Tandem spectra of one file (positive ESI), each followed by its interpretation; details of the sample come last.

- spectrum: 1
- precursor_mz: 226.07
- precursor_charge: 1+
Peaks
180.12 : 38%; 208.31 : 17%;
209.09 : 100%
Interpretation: Best ion formula, uncertain: C10H12NO5+. The call may need more than this one scan. Eluted at 812 s. CE 35.

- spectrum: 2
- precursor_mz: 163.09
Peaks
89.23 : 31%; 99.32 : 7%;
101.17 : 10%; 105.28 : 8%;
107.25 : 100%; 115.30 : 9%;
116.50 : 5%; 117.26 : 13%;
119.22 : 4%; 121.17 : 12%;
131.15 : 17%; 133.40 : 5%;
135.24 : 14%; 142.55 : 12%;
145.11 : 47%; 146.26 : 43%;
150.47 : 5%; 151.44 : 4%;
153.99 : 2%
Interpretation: Best ion formula, uncertain: C6H15N2OS+. The call may need more than this one scan. Eluted at 875 s. CE 35.

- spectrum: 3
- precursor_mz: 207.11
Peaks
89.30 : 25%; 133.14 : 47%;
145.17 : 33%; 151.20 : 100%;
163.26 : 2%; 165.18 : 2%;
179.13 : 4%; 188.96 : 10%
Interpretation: Best ion formula, uncertain: C11H15N2O2+. The call may need more than this one scan. Eluted at 855 s. CE 35.

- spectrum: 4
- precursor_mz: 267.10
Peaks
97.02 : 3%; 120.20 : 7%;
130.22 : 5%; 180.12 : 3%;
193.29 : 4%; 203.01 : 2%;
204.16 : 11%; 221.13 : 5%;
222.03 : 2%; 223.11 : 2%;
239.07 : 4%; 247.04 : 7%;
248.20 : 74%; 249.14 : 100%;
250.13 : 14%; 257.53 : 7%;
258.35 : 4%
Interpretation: Best ion formula, uncertain: C12H15N2O5+. The call may need more than this one scan. Eluted at 832 s. CE 35.

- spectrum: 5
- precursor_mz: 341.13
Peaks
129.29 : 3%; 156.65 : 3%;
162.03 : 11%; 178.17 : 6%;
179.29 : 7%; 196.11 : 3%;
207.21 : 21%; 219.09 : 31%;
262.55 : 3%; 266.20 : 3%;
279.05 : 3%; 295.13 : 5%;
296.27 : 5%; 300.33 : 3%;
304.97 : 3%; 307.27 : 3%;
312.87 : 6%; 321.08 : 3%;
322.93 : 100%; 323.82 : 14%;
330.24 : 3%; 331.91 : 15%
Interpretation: Best ion formula, uncertain: C15H21N2O7+. The call may need more than this one scan. Eluted at 905 s. CE 35.

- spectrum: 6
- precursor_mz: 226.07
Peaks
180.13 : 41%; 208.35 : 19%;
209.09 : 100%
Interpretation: Best ion formula, uncertain: C10H12NO5+. The call may need more than this one scan. Eluted at 804 s. CE 35.

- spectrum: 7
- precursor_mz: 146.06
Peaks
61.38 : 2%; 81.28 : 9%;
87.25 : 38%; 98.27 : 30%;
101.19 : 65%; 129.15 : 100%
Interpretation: Best ion formula, uncertain: C6H12NOS+. The call may need more than this one scan. Eluted at 864 s. CE 35.

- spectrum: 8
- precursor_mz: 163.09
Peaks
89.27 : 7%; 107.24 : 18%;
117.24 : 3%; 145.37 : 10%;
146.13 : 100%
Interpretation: Best ion formula, uncertain: C6H15N2OS+. The call may need more than this one scan. Eluted at 840 s. CE 35.

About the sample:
Study organism: Arabidopsis thaliana
Mass spectrometer: LTQ-FT (Thermo Fisher Scientific)
Sample metadata: tissue: leaf; organism: Arabidopsis thaliana; isolate: KDRI2022_SE20_AT0001; genotype: wild-type
Project: Arabidopsis thaliana leaf metabolite analysis for a software test
